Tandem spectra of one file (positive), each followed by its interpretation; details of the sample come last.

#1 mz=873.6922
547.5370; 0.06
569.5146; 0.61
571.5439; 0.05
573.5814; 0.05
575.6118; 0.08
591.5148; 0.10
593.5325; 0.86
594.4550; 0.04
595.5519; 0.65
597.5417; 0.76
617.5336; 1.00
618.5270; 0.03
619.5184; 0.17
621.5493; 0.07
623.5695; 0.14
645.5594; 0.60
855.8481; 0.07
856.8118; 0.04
Composition C55H94NaO6+; not identified further. This scan alone may not settle the call. RT = 26.4 min

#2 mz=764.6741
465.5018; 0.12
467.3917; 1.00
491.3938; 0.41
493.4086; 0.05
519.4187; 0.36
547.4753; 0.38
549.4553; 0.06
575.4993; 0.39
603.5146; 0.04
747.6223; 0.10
Composition C47H90NO6+; not identified further. Some main peaks are unassigned, so the spectrum may be mixed. RT = 25.9 min

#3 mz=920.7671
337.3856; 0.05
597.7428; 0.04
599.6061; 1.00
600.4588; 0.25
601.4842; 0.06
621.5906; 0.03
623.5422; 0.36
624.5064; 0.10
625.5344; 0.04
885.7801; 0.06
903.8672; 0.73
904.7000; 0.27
Best ion formula, uncertain: C59H102NO6+. RT = 26.5 min

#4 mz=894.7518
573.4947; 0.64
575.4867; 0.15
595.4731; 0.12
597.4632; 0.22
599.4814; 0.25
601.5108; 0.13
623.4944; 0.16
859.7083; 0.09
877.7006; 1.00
Composition C57H100NO6+; not identified further. Some main peaks are unassigned, so the spectrum may be mixed. RT = 26.5 min

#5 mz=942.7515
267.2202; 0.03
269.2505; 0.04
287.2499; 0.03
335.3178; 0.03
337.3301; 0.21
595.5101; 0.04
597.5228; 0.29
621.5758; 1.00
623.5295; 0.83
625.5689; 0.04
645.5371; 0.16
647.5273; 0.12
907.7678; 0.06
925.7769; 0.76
Best ion formula, uncertain: C61H100NO6+. This scan alone may not settle the call. RT = 26.0 min

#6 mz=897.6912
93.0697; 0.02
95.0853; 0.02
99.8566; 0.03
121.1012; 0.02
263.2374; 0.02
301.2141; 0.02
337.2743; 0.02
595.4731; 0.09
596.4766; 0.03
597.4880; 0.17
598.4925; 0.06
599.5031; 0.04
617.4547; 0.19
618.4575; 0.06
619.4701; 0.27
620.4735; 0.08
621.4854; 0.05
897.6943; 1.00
Best ion formula, uncertain: C57H94NaO6+. RT = 25.9 min.
Peak formulas, by exact mass: 93.0697: C7H9+; 95.0853: C7H11+; 121.1012: C9H13+; 263.2374: C18H31O+; 301.2141: C18H30NaO2+; 337.2743: C21H37O3+; 595.4731: C39H63O4+; 897.6943: C57H94NaO6+ precursor

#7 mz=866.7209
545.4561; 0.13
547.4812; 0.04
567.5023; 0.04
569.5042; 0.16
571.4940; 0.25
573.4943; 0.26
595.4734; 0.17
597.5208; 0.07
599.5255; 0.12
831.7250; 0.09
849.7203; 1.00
Composition C55H96NO6+; not identified further. This scan alone may not settle the call. RT = 25.9 min.
Peak formulas, by exact mass: 545.4561: C35H61O4+; 571.4940: C34H67O6+; 595.4734: C39H63O4+; 597.5208: C40H69O3+; 599.5255: C36H71O6+; 849.7203: C55H95NO5+•

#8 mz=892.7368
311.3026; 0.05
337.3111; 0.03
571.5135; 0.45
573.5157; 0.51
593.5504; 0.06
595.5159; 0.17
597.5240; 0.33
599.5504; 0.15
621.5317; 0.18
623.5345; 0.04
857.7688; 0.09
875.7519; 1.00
Best ion formula, uncertain: C57H98NO6+. RT = 26.1 min

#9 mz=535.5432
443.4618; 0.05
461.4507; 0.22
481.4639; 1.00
Best ion formula, uncertain: C36H71O2+. This scan alone may not settle the call. Some main peaks are unassigned, so the spectrum may be mixed. RT = 25.9 min

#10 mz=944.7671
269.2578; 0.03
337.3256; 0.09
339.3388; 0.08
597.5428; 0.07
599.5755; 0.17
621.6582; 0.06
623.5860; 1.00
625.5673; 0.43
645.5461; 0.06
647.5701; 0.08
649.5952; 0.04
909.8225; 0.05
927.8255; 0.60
Best ion formula, uncertain: C61H102NO6+. This scan alone may not settle the call. RT = 26.5 min.
Peak formulas, by exact mass: 597.5428: C37H73O5+; 599.5755: C41H75O2+; 625.5673: C46H73+; 645.5461: C41H73O5+

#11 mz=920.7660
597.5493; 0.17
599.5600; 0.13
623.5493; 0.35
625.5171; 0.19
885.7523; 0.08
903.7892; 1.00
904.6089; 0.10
Best ion formula, uncertain: C59H102NO6+. This scan alone may not settle the call. Some main peaks are unassigned, so the spectrum may be mixed. RT = 26.4 min

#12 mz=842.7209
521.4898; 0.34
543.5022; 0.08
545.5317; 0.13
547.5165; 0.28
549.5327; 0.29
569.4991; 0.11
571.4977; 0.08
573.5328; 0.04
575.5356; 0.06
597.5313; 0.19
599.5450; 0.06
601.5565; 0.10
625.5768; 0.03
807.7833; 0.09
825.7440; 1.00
Best ion formula, uncertain: C53H96NO6+. RT = 26.3 min

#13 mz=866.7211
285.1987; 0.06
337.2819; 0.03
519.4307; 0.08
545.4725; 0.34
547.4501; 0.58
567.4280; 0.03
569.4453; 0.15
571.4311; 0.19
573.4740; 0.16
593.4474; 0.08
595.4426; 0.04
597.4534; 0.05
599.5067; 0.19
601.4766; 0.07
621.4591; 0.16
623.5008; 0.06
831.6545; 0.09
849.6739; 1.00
Best ion formula, uncertain: C55H96NO6+. RT = 26.0 min

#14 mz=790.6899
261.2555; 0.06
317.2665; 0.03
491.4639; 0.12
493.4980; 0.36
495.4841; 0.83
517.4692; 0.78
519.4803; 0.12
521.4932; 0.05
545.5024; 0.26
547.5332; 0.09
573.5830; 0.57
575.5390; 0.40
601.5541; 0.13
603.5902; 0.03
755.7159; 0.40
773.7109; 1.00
Best ion formula, uncertain: C49H92NO6+. RT = 26.0 min.
Peak formulas, by exact mass: 493.4980: C33H65O2+; 521.4932: C34H65O3+; 575.5390: C38H71O3+; 601.5541: C40H73O3+ loss of C9H19NO3

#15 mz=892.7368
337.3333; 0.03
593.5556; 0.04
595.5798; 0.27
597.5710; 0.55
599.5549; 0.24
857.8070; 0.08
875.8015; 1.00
Best ion formula, uncertain: C57H98NO6+. RT = 25.9 min.
Peak formulas, by exact mass: 595.5798: C42H75O+; 599.5549: C44H71+

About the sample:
Organism or sample type: Homo sapiens
Run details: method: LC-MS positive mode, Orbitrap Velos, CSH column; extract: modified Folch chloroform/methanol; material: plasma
Dataset: From prevention to disease perturbations: A multi-omic assessment of exercise and myocardial infarctions
Accession: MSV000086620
